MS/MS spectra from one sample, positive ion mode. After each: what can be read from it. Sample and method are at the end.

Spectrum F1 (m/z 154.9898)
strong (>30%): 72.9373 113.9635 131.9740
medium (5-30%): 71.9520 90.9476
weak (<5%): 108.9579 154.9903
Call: Reads as inorganic or metal-containing ion. Confidence 0.80. Retention time: 4.5 min.

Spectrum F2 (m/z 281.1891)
strong (>30%): 281.1890 [precursor]
medium (5-30%): 82.9449 197.0958 [C14H13O+] 197.1321 [C15H17+] 211.1112 [C15H15O+] 225.1270 [C16H17O+]
weak (<5%): 60.9805 138.1449 239.1805
Call: Ion formula probably C20H25O+. Confidence 0.77. Retention time: 4.5 min.
Chance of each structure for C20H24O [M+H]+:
- CC1CCC2=C3C=Cc4cc(O)ccc4C3(C)CCC21C 0.16
- CC1CCC2(C(C)C)CC1c1c(ccc3ccccc13)O2 0.16
- none of these 0.68

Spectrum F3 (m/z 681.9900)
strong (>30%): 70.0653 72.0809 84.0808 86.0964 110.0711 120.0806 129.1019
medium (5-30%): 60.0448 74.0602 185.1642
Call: Fragments with one fitting formula: 129.1019 C6H13N2O+, 120.0806 C8H10N+, 110.0711 C5H8N3+, 86.0964 C5H12N+, 84.0808 C5H10N+, 74.0602 C3H8NO+, 72.0809 C4H10N+, 70.0653 C4H8N+, 60.0448 C2H6NO+. Possible markers: 120.0806 (phenylalanine immonium), 110.0711 (histidine immonium), 86.0964 (leucine or isoleucine immonium). Retention time: 4.5 min.

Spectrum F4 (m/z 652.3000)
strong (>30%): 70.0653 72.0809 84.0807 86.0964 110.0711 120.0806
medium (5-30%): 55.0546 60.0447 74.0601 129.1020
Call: Fragments with one fitting formula: 129.1020 C6H13N2O+, 120.0806 C8H10N+, 110.0711 C5H8N3+, 86.0964 C5H12N+, 84.0807 C5H10N+, 74.0601 C3H8NO+, 72.0809 C4H10N+, 70.0653 C4H8N+, 60.0447 C2H6NO+, 55.0546 C4H7+. Possible markers: 120.0806 (phenylalanine immonium), 110.0711 (histidine immonium), 86.0964 (leucine or isoleucine immonium). Tentative formulas, best first: C38H42N3O7+ 0.17. Retention time: 4.6 min.

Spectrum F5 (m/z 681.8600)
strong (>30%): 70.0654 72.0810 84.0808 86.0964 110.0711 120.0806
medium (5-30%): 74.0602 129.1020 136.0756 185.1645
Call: Fragments with one fitting formula: 136.0756 C8H10NO+, 129.1020 C6H13N2O+, 120.0806 C8H10N+, 110.0711 C5H8N3+, 86.0964 C5H12N+, 84.0808 C5H10N+, 74.0602 C3H8NO+, 72.0810 C4H10N+, 70.0654 C4H8N+. Possible markers: 120.0806 (phenylalanine immonium), 110.0711 (histidine immonium), 86.0964 (leucine or isoleucine immonium). Retention time: 4.6 min.

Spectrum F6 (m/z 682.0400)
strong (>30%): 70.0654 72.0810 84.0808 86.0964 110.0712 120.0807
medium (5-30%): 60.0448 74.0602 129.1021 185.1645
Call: Fragments with one fitting formula: 129.1021 C6H13N2O+, 120.0807 C8H10N+, 110.0712 C5H8N3+, 86.0964 C5H12N+, 84.0808 C5H10N+, 74.0602 C3H8NO+, 72.0810 C4H10N+, 70.0654 C4H8N+, 60.0448 C2H6NO+. Possible markers: 120.0807 (phenylalanine immonium), 110.0712 (histidine immonium), 86.0964 (leucine or isoleucine immonium). Retention time: 4.6 min.

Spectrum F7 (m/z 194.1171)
strong (>30%): 135.0439 [C8H7O2+] 194.1173 [precursor]
medium (5-30%): 58.0655 [C3H8N+]
weak (<5%): 71.9522 84.9597 107.0488 [C7H7O+] 111.9684 112.9782 130.9889 136.0472
Call: [M]+ of C11H16NO2; best candidate, uncertain: (4-carboxyphenyl)methyl-trimethylazanium, C[N+](C)(C)Cc1ccc(C(=O)O)cc1. Confidence 0.57. Retention time: 4.6 min.
Chance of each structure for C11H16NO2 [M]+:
- (4-carboxyphenyl)methyl-trimethylazanium, C[N+](C)(C)Cc1ccc(C(=O)O)cc1 0.57
- (3-carboxyphenyl)methyl-trimethylazanium, C[N+](C)(C)Cc1cccc(C(=O)O)c1 0.06
- none of these 0.37

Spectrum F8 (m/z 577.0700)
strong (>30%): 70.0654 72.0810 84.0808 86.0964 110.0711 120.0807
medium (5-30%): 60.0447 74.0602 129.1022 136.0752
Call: Fragments with one fitting formula: 136.0752 C8H10NO+, 129.1022 C6H13N2O+, 120.0807 C8H10N+, 110.0711 C5H8N3+, 86.0964 C5H12N+, 84.0808 C5H10N+, 74.0602 C3H8NO+, 72.0810 C4H10N+, 70.0654 C4H8N+, 60.0447 C2H6NO+. Possible markers: 120.0807 (phenylalanine immonium), 110.0711 (histidine immonium), 84.0808 (lysine or pipecolate immonium). Retention time: 4.7 min.

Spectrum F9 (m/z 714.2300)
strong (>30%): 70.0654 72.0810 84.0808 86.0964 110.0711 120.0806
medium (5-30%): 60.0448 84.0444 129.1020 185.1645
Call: Fragments with one fitting formula: 129.1020 C6H13N2O+, 120.0806 C8H10N+, 110.0711 C5H8N3+, 86.0964 C5H12N+, 84.0808 C5H10N+, 84.0444 C4H6NO+, 72.0810 C4H10N+, 70.0654 C4H8N+, 60.0448 C2H6NO+. Possible markers: 120.0806 (phenylalanine immonium), 110.0711 (histidine immonium), 86.0964 (leucine or isoleucine immonium). Tentative formulas, best first: C25H40N5O19+ 0.14. Retention time: 4.7 min.

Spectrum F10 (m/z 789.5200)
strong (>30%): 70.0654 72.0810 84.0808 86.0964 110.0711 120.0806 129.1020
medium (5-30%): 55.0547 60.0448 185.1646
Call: Fragments with one fitting formula: 129.1020 C6H13N2O+, 120.0806 C8H10N+, 110.0711 C5H8N3+, 86.0964 C5H12N+, 84.0808 C5H10N+, 72.0810 C4H10N+, 70.0654 C4H8N+, 60.0448 C2H6NO+, 55.0547 C4H7+. Possible markers: 120.0806 (phenylalanine immonium), 110.0711 (histidine immonium), 86.0964 (leucine or isoleucine immonium). Retention time: 4.7 min.

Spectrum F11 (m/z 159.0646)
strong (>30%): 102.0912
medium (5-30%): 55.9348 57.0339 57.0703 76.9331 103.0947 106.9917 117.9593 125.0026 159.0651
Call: Ion formula probably C7H11O4+. A better scan would help confirm this. Retention time: 4.7 min.

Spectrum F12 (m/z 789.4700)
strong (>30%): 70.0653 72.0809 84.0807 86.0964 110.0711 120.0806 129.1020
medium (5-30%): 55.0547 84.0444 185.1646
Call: Fragments with one fitting formula: 129.1020 C6H13N2O+, 120.0806 C8H10N+, 110.0711 C5H8N3+, 86.0964 C5H12N+, 84.0807 C5H10N+, 84.0444 C4H6NO+, 72.0809 C4H10N+, 70.0653 C4H8N+, 55.0547 C4H7+. Possible markers: 120.0806 (phenylalanine immonium), 110.0711 (histidine immonium), 86.0964 (leucine or isoleucine immonium). Retention time: 4.7 min.

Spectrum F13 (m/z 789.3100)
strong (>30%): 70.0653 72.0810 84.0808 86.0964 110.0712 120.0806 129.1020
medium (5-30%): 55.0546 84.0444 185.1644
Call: Fragments with one fitting formula: 129.1020 C6H13N2O+, 120.0806 C8H10N+, 110.0712 C5H8N3+, 86.0964 C5H12N+, 84.0808 C5H10N+, 84.0444 C4H6NO+, 72.0810 C4H10N+, 70.0653 C4H8N+, 55.0546 C4H7+. Possible markers: 120.0806 (phenylalanine immonium), 110.0712 (histidine immonium), 86.0964 (leucine or isoleucine immonium). Retention time: 4.7 min.

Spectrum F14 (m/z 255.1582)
strong (>30%): 195.1377 [C12H19O2+]
medium (5-30%): 57.0703 [C4H9+] 84.9597 109.1011 [C8H13+] 139.0748 [C8H11O2+] 149.1324 [C11H17+] 151.1478 [C11H19+] 196.1407 204.9335 232.9279
Call: C14H23O4+; most likely C14H22O4 as [M+H]+. No structure assigned. Confidence 0.90. Retention time: 4.8 min.

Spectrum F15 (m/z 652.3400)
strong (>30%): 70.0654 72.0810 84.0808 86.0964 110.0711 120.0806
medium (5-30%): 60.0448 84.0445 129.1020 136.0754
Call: Fragments with one fitting formula: 136.0754 C8H10NO+, 129.1020 C6H13N2O+, 120.0806 C8H10N+, 110.0711 C5H8N3+, 86.0964 C5H12N+, 84.0808 C5H10N+, 84.0445 C4H6NO+, 72.0810 C4H10N+, 70.0654 C4H8N+, 60.0448 C2H6NO+. Possible markers: 120.0806 (phenylalanine immonium), 110.0711 (histidine immonium), 86.0964 (leucine or isoleucine immonium). Retention time: 4.8 min.

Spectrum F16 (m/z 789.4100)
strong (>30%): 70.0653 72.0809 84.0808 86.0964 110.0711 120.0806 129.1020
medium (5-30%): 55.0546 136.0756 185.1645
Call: Fragments with one fitting formula: 136.0756 C8H10NO+, 129.1020 C6H13N2O+, 120.0806 C8H10N+, 110.0711 C5H8N3+, 86.0964 C5H12N+, 84.0808 C5H10N+, 72.0809 C4H10N+, 70.0653 C4H8N+, 55.0546 C4H7+. Possible markers: 120.0806 (phenylalanine immonium), 110.0711 (histidine immonium), 86.0964 (leucine or isoleucine immonium). Retention time: 4.8 min.

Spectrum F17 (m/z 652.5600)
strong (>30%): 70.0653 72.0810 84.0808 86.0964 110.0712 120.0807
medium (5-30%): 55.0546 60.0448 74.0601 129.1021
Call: Fragments with one fitting formula: 129.1021 C6H13N2O+, 120.0807 C8H10N+, 110.0712 C5H8N3+, 86.0964 C5H12N+, 84.0808 C5H10N+, 74.0601 C3H8NO+, 72.0810 C4H10N+, 70.0653 C4H8N+, 60.0448 C2H6NO+, 55.0546 C4H7+. Possible markers: 120.0807 (phenylalanine immonium), 110.0712 (histidine immonium), 86.0964 (leucine or isoleucine immonium). Tentative formulas, best first: C38H74N3O5+ 0.36. Retention time: 4.9 min.

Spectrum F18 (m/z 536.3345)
strong (>30%): 104.1068 [C5H14NO+] 184.0731 [C5H15NO4P+]
medium (5-30%): 86.0964 [C5H12N+] 518.3230 [C26H49NO7P+]
weak (<5%): 60.0810 124.9999 500.3111
Call: A weak lead: LPC 18:2;O, C26H50NO8P, [M+H]+. Confidence 0.95. Retention time: 5.0 min.

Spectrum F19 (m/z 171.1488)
strong (>30%): 72.0446 [C3H6NO+] 89.0708 [C3H9N2O+] 148.9768 171.1491 [precursor]
medium (5-30%): 83.0854 [C6H11+] 88.9525 89.9395 130.9664 148.0183
weak (<5%): 55.0547 [C4H7+]
Call: [M+H]+ of C9H18N2O; best candidate, uncertain: 3-Cyclohexyl-1,1-dimethylurea, CN(C)C(=O)NC1CCCCC1. Confidence 0.59. Retention time: 5.0 min.
Chance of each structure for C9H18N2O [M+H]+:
- 3-Cyclohexyl-1,1-dimethylurea, CN(C)C(=O)NC1CCCCC1 0.59
- none of these 0.41

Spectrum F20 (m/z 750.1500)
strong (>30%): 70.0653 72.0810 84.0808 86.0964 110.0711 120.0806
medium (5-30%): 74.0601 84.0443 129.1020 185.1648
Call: Fragments with one fitting formula: 129.1020 C6H13N2O+, 120.0806 C8H10N+, 110.0711 C5H8N3+, 86.0964 C5H12N+, 84.0808 C5H10N+, 84.0443 C4H6NO+, 74.0601 C3H8NO+, 72.0810 C4H10N+, 70.0653 C4H8N+. Possible markers: 120.0806 (phenylalanine immonium), 110.0711 (histidine immonium), 86.0964 (leucine or isoleucine immonium). Retention time: 5.1 min.

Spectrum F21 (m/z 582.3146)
strong (>30%): 104.1069 [C5H14NO+]
medium (5-30%): 86.0963 [C5H12N+] 184.0732 249.2812 289.1573 [C21H21O+] 399.2499 440.3549 472.4359 523.2422 [C25H41NaO8P+]
weak (<5%): 242.8891
Call: Probably PC 20:3, C28H50NO8P, as [M+Na]+. Confidence 0.74. Retention time: 5.1 min.

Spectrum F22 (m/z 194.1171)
strong (>30%): 135.0438 [C8H7O2+] 194.1172 [precursor]
medium (5-30%): 58.0655 [C3H8N+]
weak (<5%): 71.9522 84.9595 111.9680 112.9781 130.9887 136.0473
Call: [M]+ of C11H16NO2; best candidate, uncertain: (4-carboxyphenyl)methyl-trimethylazanium, C[N+](C)(C)Cc1ccc(C(=O)O)cc1. Confidence 0.57. Retention time: 5.1 min.
Chance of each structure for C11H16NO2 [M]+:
- (4-carboxyphenyl)methyl-trimethylazanium, C[N+](C)(C)Cc1ccc(C(=O)O)cc1 0.57
- (3-carboxyphenyl)methyl-trimethylazanium, C[N+](C)(C)Cc1cccc(C(=O)O)c1 0.06
- none of these 0.37

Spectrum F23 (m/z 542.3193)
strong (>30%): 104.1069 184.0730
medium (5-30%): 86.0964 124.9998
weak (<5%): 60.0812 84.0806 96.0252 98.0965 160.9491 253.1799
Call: Fragments with one fitting formula: 104.1069 C5H14NO+, 86.0964 C5H12N+. Possible markers: 104.1069 (choline). Tentative formulas, best first: C26H50NNaO7P+ 0.15. Retention time: 5.1 min.

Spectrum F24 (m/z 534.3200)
strong (>30%): 104.1069 [C5H14NO+] 184.0730 [C5H15NO4P+]
medium (5-30%): 86.0963 [C5H12N+] 411.6566 534.3226 [precursor]
weak (<5%): 128.8497
Call: Probably PC 18:2, C26H48NO8P, as [M+H]+. Confidence 0.88. Retention time: 5.2 min.

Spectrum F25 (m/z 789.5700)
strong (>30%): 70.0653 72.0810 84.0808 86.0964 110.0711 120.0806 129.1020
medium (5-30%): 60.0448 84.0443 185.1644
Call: Fragments with one fitting formula: 129.1020 C6H13N2O+, 120.0806 C8H10N+, 110.0711 C5H8N3+, 86.0964 C5H12N+, 84.0808 C5H10N+, 84.0443 C4H6NO+, 72.0810 C4H10N+, 70.0653 C4H8N+, 60.0448 C2H6NO+. Possible markers: 120.0806 (phenylalanine immonium), 110.0711 (histidine immonium), 86.0964 (leucine or isoleucine immonium). Retention time: 5.2 min.

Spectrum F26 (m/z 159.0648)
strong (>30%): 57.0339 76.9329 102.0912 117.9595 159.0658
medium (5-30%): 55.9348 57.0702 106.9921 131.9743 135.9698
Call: Ion formula probably C7H11O4+. A better scan would help confirm this. Retention time: 5.2 min.

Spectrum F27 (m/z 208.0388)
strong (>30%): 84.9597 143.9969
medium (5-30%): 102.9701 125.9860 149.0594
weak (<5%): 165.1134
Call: Reads as inorganic or metal-containing ion. Confidence 0.80. Retention time: 5.2 min.

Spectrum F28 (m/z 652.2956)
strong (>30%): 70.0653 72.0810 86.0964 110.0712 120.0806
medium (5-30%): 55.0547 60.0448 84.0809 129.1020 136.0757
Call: Fragments with one fitting formula: 136.0757 C8H10NO+, 129.1020 C6H13N2O+, 120.0806 C8H10N+, 110.0712 C5H8N3+, 86.0964 C5H12N+, 84.0809 C5H10N+, 72.0810 C4H10N+, 70.0653 C4H8N+, 60.0448 C2H6NO+, 55.0547 C4H7+. Possible markers: 120.0806 (phenylalanine immonium), 110.0712 (histidine immonium), 86.0964 (leucine or isoleucine immonium). Retention time: 5.2 min.

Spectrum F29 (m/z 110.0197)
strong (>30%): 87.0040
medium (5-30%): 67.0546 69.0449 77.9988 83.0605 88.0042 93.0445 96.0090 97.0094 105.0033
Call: Likely magnesium adduct ion: MgC2H4N3O+. Confidence 0.91. Retention time: 5.2 min.

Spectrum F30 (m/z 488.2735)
strong (>30%): 104.1068 [C5H14NO+] 429.2001 [C19H35NaO7P+]
medium (5-30%): 86.0964 [C5H12N+] 146.9816 [C2H5NaO4P+] 283.2266 [C17H31O3+]
weak (<5%): 118.9640 139.1465 362.1931 488.2754 [precursor]
Call: C22H44NNaO7P+; most likely C22H44NO7P as [M+Na]+. No structure assigned. Confidence 0.99. Retention time: 5.3 min.

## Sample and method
Organism: Mus musculus
Acquired on: Q Exactive
Study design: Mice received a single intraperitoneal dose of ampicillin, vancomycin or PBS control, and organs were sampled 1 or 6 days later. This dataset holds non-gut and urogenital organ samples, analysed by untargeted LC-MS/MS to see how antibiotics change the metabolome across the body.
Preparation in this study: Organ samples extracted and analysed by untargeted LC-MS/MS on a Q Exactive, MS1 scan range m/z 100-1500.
Sex: female
Material: lung
Data set: ABX 3D Mouse Plates 22-28
Accession: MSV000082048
